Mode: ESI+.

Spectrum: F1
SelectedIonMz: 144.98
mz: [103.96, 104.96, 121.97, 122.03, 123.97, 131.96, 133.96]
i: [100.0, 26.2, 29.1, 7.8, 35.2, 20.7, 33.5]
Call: Likely inorganic or metal-containing ion. Estimated probability 0.80. Eluted at 514 s.

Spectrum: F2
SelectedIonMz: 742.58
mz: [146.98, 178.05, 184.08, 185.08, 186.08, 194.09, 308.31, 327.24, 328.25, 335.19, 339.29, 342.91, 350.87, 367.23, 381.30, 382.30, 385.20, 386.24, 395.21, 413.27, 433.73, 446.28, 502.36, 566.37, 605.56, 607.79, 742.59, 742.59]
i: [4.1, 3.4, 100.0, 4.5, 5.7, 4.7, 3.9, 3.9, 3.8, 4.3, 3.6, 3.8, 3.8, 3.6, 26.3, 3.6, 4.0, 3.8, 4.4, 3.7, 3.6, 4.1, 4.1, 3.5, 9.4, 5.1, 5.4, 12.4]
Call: Best ion formula, uncertain: C42H81NO7P+. This scan alone may not settle the call. Estimated probability 0.74. Eluted at 500 s.

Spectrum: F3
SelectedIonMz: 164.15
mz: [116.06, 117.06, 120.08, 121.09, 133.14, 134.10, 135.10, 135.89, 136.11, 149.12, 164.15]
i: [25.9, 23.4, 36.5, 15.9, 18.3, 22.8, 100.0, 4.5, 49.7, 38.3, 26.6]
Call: Best ion formula, uncertain: C11H18N+. This scan alone may not settle the call. Eluted at 517 s.

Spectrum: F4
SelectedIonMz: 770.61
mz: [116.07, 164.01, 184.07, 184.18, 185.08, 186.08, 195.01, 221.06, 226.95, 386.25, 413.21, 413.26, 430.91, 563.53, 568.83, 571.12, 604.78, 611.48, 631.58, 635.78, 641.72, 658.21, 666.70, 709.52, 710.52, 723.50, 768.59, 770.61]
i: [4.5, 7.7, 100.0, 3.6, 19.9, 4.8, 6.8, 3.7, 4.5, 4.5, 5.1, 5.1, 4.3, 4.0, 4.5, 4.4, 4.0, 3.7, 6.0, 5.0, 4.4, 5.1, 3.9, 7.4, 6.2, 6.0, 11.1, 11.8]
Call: C44H85NO7P+; most likely C44H84NO7P as [M+H]+. No structure assigned. Estimated probability 0.74. Eluted at 488 s.

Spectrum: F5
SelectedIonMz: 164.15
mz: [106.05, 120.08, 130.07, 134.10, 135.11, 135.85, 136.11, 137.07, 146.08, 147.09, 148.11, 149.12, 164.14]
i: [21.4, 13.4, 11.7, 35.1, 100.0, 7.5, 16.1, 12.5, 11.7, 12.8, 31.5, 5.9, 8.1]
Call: C11H18N+; most likely C11H17N as [M+H]+. No structure assigned. Eluted at 534 s.

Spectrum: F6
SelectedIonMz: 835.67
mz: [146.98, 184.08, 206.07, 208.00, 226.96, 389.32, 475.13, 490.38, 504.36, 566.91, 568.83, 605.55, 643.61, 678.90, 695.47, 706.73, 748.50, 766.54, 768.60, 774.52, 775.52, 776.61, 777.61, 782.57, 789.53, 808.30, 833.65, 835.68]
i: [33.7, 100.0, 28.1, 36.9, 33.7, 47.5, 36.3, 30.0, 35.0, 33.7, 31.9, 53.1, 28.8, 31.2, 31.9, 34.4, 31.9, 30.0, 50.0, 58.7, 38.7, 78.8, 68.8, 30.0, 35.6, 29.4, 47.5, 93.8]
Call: Best ion formula, uncertain: C47H93N2NaO6P+. This ion alone may not settle the call. Eluted at 512 s.

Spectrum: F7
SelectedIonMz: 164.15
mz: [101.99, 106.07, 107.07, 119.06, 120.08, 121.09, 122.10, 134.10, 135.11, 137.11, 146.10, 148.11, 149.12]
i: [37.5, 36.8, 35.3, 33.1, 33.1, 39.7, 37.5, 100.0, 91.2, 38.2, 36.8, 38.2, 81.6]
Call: C11H18N+; most likely C11H17N as [M+H]+. No structure assigned. Eluted at 514 s.

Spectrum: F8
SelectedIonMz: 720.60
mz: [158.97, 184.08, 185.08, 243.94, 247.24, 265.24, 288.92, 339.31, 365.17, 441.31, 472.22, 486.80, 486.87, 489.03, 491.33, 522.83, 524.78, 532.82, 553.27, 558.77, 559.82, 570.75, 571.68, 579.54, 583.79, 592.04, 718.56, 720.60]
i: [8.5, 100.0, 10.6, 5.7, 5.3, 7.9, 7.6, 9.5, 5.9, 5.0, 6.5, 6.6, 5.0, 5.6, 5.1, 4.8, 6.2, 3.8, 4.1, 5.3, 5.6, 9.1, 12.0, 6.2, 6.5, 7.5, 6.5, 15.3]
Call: Tentatively the lipid PC O-32:0 (C40H82NO7P, [M+H]+). This scan alone may not settle the call. Estimated probability 0.69. Eluted at 487 s.

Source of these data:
Species: Homo sapiens
MS platform: maXis
Method: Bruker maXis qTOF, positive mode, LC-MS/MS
Material: sputum
Clinical group: cystic fibrosis
Extract: ethyl acetate then methanol
Dataset: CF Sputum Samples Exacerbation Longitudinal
